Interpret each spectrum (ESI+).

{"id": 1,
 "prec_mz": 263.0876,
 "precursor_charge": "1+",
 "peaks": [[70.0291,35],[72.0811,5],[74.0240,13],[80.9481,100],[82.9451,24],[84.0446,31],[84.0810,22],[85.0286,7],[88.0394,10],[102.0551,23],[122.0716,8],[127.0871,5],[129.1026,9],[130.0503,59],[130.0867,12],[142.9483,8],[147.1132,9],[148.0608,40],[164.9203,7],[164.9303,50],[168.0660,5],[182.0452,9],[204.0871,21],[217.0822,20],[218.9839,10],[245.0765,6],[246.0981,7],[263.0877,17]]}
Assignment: Ion formula C9H15N2O7+; adduct and structure open. (p = 1.00). RT 0.3 min.
Fragment ions: 263.0877 C9H15N2O7+ (precursor) | 245.0765 C9H13N2O6+ loss of H2O | 217.0822 C8H13N2O5+ loss of CH2O2 | 204.0871 C8H14NO5+ loss of CHNO2 | 182.0452 C8H8NO4+ loss of CH7NO3 | 168.0660 C8H10NO3+ loss of CH5NO4 | 148.0608 C5H10NO4+ | 147.1132 C6H15N2O2+ | 130.0867 C6H12NO2+ | 130.0503 C5H8NO3+ | 129.1026 C6H13N2O+ | 127.0871 C6H11N2O+ | 102.0551 C4H8NO2+ | 88.0394 C3H6NO2+ | 85.0286 C4H5O2+ | 84.0810 C5H10N+ | 84.0446 C4H6NO+ | 74.0240 C2H4NO2+ | 72.0811 C4H10N+ | 70.0291 C3H4NO+

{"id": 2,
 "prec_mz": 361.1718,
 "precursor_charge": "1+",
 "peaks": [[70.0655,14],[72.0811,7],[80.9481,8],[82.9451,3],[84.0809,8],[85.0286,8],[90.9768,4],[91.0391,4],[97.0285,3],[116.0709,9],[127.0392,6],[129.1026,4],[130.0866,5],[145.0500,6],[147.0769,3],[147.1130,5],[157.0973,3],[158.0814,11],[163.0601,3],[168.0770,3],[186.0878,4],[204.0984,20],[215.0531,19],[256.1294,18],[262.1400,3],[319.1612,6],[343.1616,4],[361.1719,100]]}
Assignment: C14H25N4O7+; most likely C14H24N4O7 as [M+H]+. No structure assigned. (p = 0.71). RT 0.3 min.
Structure candidates for C14H24N4O7 [M+H]+, most likely first: CC(=O)NC(CCCN=C1NC(=O)C(CC(O)C(O)CO)N1)C(=O)O (in silico): 0.16 | not listed: 0.84
Fragment ions: 361.1719 C14H25N4O7+ (precursor) | 343.1616 C14H23N4O6+ loss of H2O | 319.1612 C12H23N4O6+ loss of C2H2O | 262.1400 C10H20N3O5+ loss of C4H5NO2 | 256.1294 C11H18N3O4+ | 204.0984 C7H14N3O4+ | 186.0878 C7H12N3O3+ | 168.0770 C7H10N3O2+ | 163.0601 C6H11O5+ | 158.0814 C7H12NO3+ | 157.0973 C7H13N2O2+ | 147.1130 C6H15N2O2+ | 147.0769 C5H11N2O3+ | 145.0500 C6H9O4+ | 130.0866 C6H12NO2+ | 129.1026 C6H13N2O+ | 127.0392 C6H7O3+ | 116.0709 C5H10NO2+ | 97.0285 C5H5O2+ | 91.0391 C3H7O3+ | 85.0286 C4H5O2+ | 84.0809 C5H10N+ | 72.0811 C4H10N+ | 70.0655 C4H8N+

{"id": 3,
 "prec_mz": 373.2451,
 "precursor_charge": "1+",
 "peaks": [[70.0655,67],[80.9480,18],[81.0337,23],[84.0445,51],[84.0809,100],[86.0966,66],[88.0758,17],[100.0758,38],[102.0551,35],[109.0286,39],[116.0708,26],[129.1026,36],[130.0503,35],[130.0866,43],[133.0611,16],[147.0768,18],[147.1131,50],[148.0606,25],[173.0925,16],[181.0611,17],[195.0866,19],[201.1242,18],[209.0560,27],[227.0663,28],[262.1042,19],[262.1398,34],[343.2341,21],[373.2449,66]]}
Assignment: Tentative composition C17H33N4O5+. This scan alone may not settle the call. (p = 0.85). RT 0.3 min.
Fragment ions: 373.2449 C17H33N4O5+ (precursor) | 343.2341 C16H31N4O4+ loss of CH2O | 262.1398 C10H20N3O5+ | 201.1242 C9H17N2O3+ | 181.0611 C8H9N2O3+ | 173.0925 C7H13N2O3+ | 148.0606 C5H10NO4+ | 147.1131 C6H15N2O2+ | 147.0768 C5H11N2O3+ | 133.0611 C4H9N2O3+ | 130.0866 C6H12NO2+ | 130.0503 C5H8NO3+ | 129.1026 C6H13N2O+ | 116.0708 C5H10NO2+ | 109.0286 C6H5O2+ | 102.0551 C4H8NO2+ | 100.0758 C5H10NO+ | 88.0758 C4H10NO+ | 86.0966 C5H12N+ | 84.0809 C5H10N+ | 84.0445 C4H6NO+ | 81.0337 C5H5O+ | 70.0655 C4H8N+

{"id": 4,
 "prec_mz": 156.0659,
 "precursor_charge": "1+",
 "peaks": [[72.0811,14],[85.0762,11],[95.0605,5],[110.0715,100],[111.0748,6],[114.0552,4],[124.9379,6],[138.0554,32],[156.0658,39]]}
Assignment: Tentative composition C7H10NO3+. Possibly formed in the source. RT 0.3 min.

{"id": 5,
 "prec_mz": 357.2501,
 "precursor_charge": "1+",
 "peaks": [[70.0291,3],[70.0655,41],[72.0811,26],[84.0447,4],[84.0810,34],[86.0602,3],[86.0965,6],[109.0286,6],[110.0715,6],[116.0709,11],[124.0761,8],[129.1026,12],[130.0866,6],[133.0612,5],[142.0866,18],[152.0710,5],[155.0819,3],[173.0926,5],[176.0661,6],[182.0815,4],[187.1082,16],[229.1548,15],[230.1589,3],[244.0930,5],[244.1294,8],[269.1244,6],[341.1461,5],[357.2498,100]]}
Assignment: Tentative composition C17H33N4O4+. This scan alone may not settle the call. (p = 0.81). RT 0.3 min.
Structure candidates for C17H32N4O4 [M+H]+, most likely first: Lys-Leu-Pro, CC(C)CC(NC(=O)C(N)CCCCN)C(=O)N1CCCC1C(=O)O: 0.10 | Lys-Ile-Pro, CCC(C)C(NC(=O)C(N)CCCCN)C(=O)N1CCCC1C(=O)O: 0.06 | Ile-Lys-Pro, CCC(C)C(N)C(=O)NC(CCCCN)C(=O)N1CCCC1C(=O)O: 0.05 | Leu-Lys-Pro, CC(C)CC(N)C(=O)NC(CCCCN)C(=O)N1CCCC1C(=O)O: 0.04 | not listed: 0.75
Fragment ions: 357.2498 C17H33N4O4+ (precursor) | 244.1294 C10H18N3O4+ | 229.1548 C11H21N2O3+ | 187.1082 C8H15N2O3+ | 182.0815 C9H12NO3+ | 176.0661 C5H10N3O4+ | 173.0926 C7H13N2O3+ | 155.0819 C7H11N2O2+ | 152.0710 C8H10NO2+ | 142.0866 C7H12NO2+ | 133.0612 C4H9N2O3+ | 130.0866 C6H12NO2+ | 129.1026 C6H13N2O+ | 124.0761 C7H10NO+ | 116.0709 C5H10NO2+ | 110.0715 C5H8N3+ | 109.0286 C6H5O2+ | 86.0965 C5H12N+ | 86.0602 C4H8NO+ | 84.0810 C5H10N+ | 84.0447 C4H6NO+ | 72.0811 C4H10N+ | 70.0655 C4H8N+ | 70.0291 C3H4NO+

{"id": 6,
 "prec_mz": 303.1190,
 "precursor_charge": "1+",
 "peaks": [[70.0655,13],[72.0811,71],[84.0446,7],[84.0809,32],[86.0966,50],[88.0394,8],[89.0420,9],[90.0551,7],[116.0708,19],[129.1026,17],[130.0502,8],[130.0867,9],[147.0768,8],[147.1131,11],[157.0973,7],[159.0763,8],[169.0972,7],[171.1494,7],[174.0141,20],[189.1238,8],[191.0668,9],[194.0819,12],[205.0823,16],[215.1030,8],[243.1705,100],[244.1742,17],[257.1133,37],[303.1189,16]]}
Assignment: C12H19N2O7+; most likely C12H18N2O7 as [M+H]+. No structure assigned. (p = 0.92). RT 0.3 min.
Fragment ions: 303.1189 C12H19N2O7+ (precursor) | 257.1133 C11H17N2O5+ loss of CH2O2 | 215.1030 C9H15N2O4+ loss of C3H4O3 | 205.0823 C7H13N2O5+ loss of C5H6O2 | 194.0819 C10H12NO3+ | 191.0668 C6H11N2O5+ | 189.1238 C8H17N2O3+ | 171.1494 C9H19N2O+ | 169.0972 C8H13N2O2+ | 159.0763 C6H11N2O3+ | 157.0973 C7H13N2O2+ | 147.1131 C6H15N2O2+ | 147.0768 C5H11N2O3+ | 130.0867 C6H12NO2+ | 130.0502 C5H8NO3+ | 129.1026 C6H13N2O+ | 116.0708 C5H10NO2+ | 90.0551 C3H8NO2+ | 88.0394 C3H6NO2+ | 86.0966 C5H12N+ | 84.0809 C5H10N+ | 84.0446 C4H6NO+ | 72.0811 C4H10N+ | 70.0655 C4H8N+

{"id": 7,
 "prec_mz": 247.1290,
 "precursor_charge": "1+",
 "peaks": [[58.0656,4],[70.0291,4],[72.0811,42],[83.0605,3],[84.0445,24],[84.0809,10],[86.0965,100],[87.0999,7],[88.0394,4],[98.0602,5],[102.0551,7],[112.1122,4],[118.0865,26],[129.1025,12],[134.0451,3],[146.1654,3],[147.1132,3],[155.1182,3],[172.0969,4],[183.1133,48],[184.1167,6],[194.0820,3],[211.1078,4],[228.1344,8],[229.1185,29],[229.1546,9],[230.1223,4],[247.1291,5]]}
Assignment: C10H19N2O5+; most likely C10H18N2O5 as [M+H]+. No structure assigned. Likely class: Carboxylic acids and derivatives. (p = 0.97). RT 0.3 min.
Structure candidates for C10H18N2O5 [M+H]+, most likely first: Ile-Asp, CCC(C)C(N)C(=O)NC(CC(=O)O)C(=O)O: 0.13 | Leu-Asp, CC(C)CC(N)C(=O)NC(CC(=O)O)C(=O)O: 0.11 | Asp-Ile, CCC(C)C(NC(=O)C(N)CC(=O)O)C(=O)O: 0.07 | not listed: 0.69
Fragment ions: 247.1291 C10H19N2O5+ (precursor) | 229.1185 C10H17N2O4+ loss of H2O | 183.1133 C9H15N2O2+ loss of CH2O2 + H2O | 172.0969 C8H14NO3+ loss of C2H5NO2 | 129.1025 C6H13N2O+ | 118.0865 C5H12NO2+ | 102.0551 C4H8NO2+ | 98.0602 C5H8NO+ | 86.0965 C5H12N+ | 84.0809 C5H10N+ | 84.0445 C4H6NO+ | 72.0811 C4H10N+

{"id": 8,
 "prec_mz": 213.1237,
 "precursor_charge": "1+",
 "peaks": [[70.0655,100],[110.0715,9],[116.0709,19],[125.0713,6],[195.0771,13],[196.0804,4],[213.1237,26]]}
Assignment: Likely Pro-Pro, O=C(O)C1CCCN1C(=O)C1CCCN1 or a close isomer (C10H16N2O3, [M+H]+). Likely class: Carboxylic acids and derivatives. (p = 0.71). RT 0.3 min.
Structure candidates for C10H16N2O3 [M+H]+, most likely first: Pro-Pro, O=C(O)C1CCCN1C(=O)C1CCCN1: 0.71 | not listed: 0.29
Fragment ions: 213.1237 C10H17N2O3+ (precursor) | 125.0713 C6H9N2O+ loss of C4H8O2 | 116.0709 C5H10NO2+ loss of C5H7NO | 70.0655 C4H8N+

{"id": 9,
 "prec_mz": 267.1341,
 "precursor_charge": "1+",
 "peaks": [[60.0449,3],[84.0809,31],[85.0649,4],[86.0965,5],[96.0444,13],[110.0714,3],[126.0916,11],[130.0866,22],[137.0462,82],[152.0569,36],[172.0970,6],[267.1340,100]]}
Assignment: Ion formula C13H19N2O4+; adduct and structure open. This scan alone may not settle the call. RT 0.4 min.

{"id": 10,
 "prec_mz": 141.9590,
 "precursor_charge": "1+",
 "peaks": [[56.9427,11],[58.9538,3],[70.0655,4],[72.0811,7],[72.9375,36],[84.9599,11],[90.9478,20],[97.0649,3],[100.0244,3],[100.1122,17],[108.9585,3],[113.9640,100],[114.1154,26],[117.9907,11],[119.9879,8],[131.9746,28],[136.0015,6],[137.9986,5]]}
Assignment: Reads as inorganic or metal-containing ion. (p = 0.80). RT 0.4 min.

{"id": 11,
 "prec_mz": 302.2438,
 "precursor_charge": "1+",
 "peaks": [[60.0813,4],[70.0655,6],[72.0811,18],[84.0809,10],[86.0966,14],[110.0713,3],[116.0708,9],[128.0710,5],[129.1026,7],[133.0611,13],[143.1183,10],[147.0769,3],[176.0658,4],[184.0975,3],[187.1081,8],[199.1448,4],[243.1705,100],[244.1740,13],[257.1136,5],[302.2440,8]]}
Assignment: Tentative composition C15H32N3O3+. This scan alone may not settle the call. (p = 0.70). RT 0.4 min.
Fragment ions: 302.2440 C15H32N3O3+ (precursor) | 243.1705 C12H23N2O3+ loss of C3H9N | 187.1081 C8H15N2O3+ | 143.1183 C7H15N2O+ | 133.0611 C4H9N2O3+ | 129.1026 C6H13N2O+ | 128.0710 C6H10NO2+ | 116.0708 C5H10NO2+ | 86.0966 C5H12N+ | 84.0809 C5H10N+ | 72.0811 C4H10N+ | 70.0655 C4H8N+

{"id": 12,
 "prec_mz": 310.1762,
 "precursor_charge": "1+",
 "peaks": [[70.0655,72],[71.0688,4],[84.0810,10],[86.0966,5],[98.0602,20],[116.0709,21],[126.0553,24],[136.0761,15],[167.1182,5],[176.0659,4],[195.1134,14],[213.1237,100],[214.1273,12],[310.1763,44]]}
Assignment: Likely Pro-Pro-Pro, O=C(O)C1CCCN1C(=O)C1CCCN1C(=O)C1CCCN1 or a close isomer (C15H23N3O4, [M+H]+). Likely class: Polypeptides. (p = 0.77). RT 0.4 min.
Structure candidates for C15H23N3O4 [M+H]+, most likely first: Pro-Pro-Pro, O=C(O)C1CCCN1C(=O)C1CCCN1C(=O)C1CCCN1: 0.77 | not listed: 0.23
Fragment ions: 310.1763 C15H24N3O4+ (precursor) | 213.1237 C10H17N2O3+ loss of C5H7NO | 195.1134 C10H15N2O2+ | 167.1182 C9H15N2O+ | 136.0761 C8H10NO+ | 126.0553 C6H8NO2+ | 116.0709 C5H10NO2+ | 98.0602 C5H8NO+ | 86.0966 C5H12N+ | 84.0810 C5H10N+ | 70.0655 C4H8N+

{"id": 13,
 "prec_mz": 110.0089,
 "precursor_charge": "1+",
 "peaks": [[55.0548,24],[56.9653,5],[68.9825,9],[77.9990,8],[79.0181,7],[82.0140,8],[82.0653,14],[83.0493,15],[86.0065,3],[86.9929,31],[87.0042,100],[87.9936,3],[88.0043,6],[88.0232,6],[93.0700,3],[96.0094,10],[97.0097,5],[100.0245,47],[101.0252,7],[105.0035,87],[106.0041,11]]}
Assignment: Likely magnesium adduct ion: MgC3H4NO2+. (p = 0.94). RT 0.4 min.

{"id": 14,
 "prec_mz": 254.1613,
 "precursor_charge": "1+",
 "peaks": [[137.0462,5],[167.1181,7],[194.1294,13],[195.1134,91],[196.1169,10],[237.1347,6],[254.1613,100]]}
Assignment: Tentatively Verpacamide A, NC(N)=NCCCC1NC(=O)C2CCCN2C1=O or a related isomer (C11H19N5O2, [M+H]+). Likely class: Carboxylic acids and derivatives. (p = 0.60). RT 0.4 min.
Structure candidates for C11H19N5O2 [M+H]+, most likely first: Verpacamide A, NC(N)=NCCCC1NC(=O)C2CCCN2C1=O: 0.60 | not listed: 0.40
Fragment ions: 254.1613 C11H20N5O2+ (precursor) | 237.1347 C11H17N4O2+ loss of NH3 | 195.1134 C10H15N2O2+ loss of CH5N3 | 194.1294 C10H16N3O+ loss of CH4N2O | 167.1181 C9H15N2O+ loss of C2H5N3O | 137.0462 C5H5N4O+

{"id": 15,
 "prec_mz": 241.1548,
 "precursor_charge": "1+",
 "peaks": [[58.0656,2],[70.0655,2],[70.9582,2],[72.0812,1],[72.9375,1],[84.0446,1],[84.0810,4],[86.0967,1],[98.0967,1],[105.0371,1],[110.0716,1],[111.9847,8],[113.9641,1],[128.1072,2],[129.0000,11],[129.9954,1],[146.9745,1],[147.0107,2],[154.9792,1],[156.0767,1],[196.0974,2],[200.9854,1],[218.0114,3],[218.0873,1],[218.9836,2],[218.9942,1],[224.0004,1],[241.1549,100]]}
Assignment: Tentative composition C12H21N2O3+. This scan alone may not settle the call. RT 0.4 min.

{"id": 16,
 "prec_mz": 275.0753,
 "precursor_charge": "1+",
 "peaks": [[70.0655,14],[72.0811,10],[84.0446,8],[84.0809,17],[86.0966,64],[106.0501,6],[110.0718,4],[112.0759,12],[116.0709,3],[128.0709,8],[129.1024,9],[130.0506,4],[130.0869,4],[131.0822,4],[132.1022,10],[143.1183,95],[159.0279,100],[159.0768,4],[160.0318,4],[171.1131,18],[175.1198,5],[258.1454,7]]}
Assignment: [M+Na]+ of C10H12N4O4, probably Deoxyinosine, O=c1[nH]cnc2c1ncn2C1CC(O)C(CO)O1. RT 0.4 min.

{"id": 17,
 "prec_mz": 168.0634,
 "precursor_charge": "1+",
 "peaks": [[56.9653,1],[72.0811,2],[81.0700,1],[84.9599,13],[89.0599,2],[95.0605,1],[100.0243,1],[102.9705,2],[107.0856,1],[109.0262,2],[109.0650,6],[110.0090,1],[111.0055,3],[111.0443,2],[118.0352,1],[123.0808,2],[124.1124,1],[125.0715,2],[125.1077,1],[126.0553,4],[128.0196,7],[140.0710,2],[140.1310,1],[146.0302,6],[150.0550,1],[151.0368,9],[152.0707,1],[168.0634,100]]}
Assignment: Ion formula C6H11NNaO3+; adduct and structure open. This ion alone may not settle the call. RT 0.4 min.

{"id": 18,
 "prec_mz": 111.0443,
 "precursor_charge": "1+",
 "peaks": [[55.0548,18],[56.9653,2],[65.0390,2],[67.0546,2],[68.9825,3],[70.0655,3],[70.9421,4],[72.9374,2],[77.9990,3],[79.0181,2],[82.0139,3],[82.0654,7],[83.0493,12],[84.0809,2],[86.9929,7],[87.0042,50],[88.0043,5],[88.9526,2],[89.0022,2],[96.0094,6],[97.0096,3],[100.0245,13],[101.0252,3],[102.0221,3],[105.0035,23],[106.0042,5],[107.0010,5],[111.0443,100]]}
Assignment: C6H7O2+; most likely C6H6O2 as [M+H]+. No structure assigned. RT 0.4 min.

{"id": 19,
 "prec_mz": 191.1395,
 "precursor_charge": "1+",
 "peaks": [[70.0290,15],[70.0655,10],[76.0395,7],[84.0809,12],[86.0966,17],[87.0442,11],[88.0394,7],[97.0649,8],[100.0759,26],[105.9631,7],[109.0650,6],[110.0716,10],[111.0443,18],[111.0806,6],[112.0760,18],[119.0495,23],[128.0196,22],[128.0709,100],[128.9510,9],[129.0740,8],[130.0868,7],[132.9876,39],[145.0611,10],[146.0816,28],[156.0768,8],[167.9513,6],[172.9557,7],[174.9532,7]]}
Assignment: C8H19N2O3+; most likely C8H15NO3 as [M+NH4]+. No structure assigned. (p = 0.76). RT 0.5 min.
Fragment ions: 146.0816 C6H12NO3+ loss of C2H7N | 130.0868 C6H12NO2+ loss of C2H7NO | 128.0709 C6H10NO2+ loss of C2H9NO | 112.0760 C6H10NO+ loss of C2H9NO2 | 111.0806 C7H11O+ loss of CH8N2O2 | 109.0650 C7H9O+ loss of CH10N2O2 | 100.0759 C5H10NO+ loss of C3H9NO2 | 97.0649 C6H9O+ loss of C2H10N2O2 | 88.0394 C3H6NO2+ | 87.0442 C4H7O2+ | 86.0966 C5H12N+ | 84.0809 C5H10N+ | 76.0395 C2H6NO2+ | 70.0655 C4H8N+ | 70.0290 C3H4NO+

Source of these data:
Source: Mus musculus
Acquired on: Q Exactive
Run details: treatment: mono-colonized with Bacteroides massiliensis; material: feces
Study: Mono-Colonized GF Reporter Mice
Keywords: Germ-free, Mouse
Accession: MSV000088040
